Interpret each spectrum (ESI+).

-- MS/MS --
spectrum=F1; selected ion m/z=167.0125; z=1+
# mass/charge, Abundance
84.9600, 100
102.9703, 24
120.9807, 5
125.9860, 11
Likely calcium adduct ion: CaC5H7N2O2+. Confidence 0.89. Retention time: 184 s.

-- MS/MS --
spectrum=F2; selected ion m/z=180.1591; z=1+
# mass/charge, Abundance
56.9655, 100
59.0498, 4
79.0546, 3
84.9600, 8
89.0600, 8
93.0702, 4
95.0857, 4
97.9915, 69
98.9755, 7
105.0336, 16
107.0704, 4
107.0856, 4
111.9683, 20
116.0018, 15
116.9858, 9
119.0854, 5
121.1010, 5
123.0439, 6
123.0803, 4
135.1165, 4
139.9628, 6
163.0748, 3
No confident match or formula. Retention time: 187 s.

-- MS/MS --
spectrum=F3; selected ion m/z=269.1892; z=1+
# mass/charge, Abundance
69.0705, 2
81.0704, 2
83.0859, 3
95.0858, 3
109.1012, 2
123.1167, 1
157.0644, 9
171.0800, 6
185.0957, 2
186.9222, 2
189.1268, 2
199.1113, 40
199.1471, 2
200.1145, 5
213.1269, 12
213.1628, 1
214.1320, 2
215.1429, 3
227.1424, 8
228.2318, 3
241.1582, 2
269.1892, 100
Low-mass fragments fit 109.1012 C8H13+, 95.0858 C7H11+. Retention time: 186 s.

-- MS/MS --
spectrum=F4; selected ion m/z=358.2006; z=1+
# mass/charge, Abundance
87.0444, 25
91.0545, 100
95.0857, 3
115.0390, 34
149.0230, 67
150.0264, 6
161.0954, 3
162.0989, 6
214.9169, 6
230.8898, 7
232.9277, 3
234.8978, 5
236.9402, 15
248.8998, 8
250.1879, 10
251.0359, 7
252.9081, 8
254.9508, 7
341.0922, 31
Low-mass fragments fit 115.0390 C5H7O3+, 91.0545 C7H7+, 87.0444 C4H7O2+. Commonly read as 91.0545 (benzyl or tropylium), though other structures fit. Retention time: 186 s.

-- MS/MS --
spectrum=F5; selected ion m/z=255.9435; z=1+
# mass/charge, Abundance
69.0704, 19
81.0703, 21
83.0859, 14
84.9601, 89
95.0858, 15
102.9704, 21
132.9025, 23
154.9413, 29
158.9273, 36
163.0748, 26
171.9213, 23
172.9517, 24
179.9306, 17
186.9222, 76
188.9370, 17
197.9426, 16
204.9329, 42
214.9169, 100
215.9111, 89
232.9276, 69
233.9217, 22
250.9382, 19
Likely inorganic or metal-containing ion. This scan alone may not settle the call. Confidence 0.78. Retention time: 187 s.

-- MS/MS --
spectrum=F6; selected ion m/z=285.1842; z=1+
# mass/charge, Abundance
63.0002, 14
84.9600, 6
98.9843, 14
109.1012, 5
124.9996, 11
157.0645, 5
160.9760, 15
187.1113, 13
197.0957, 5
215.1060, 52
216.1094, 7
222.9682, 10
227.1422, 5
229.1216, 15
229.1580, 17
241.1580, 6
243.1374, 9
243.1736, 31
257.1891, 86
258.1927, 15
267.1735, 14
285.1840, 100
Low-mass fragments fit 109.1012 C8H13+. Retention time: 191 s.

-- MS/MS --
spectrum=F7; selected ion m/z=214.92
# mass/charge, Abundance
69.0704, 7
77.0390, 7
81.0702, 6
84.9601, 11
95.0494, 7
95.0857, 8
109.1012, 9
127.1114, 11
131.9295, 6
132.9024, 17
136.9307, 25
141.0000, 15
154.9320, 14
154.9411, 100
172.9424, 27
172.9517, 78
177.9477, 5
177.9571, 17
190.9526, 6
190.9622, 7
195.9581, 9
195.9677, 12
No confident match or formula. Retention time: 188 s.

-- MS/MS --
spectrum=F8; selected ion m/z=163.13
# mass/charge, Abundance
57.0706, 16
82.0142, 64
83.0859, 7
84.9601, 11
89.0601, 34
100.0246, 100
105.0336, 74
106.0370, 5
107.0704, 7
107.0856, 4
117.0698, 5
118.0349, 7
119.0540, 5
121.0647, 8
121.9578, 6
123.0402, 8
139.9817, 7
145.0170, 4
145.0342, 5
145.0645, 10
Low-mass fragments fit 89.0601 C4H9O2+. Commonly read as 89.0601 (polyethylene glycol unit), though other structures fit. Retention time: 184 s.

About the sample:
Organism: Aspergillus wentii
Instrument: Q Exactive
Title: FAC-MS A terreus
Keywords: FAC-MS
Repository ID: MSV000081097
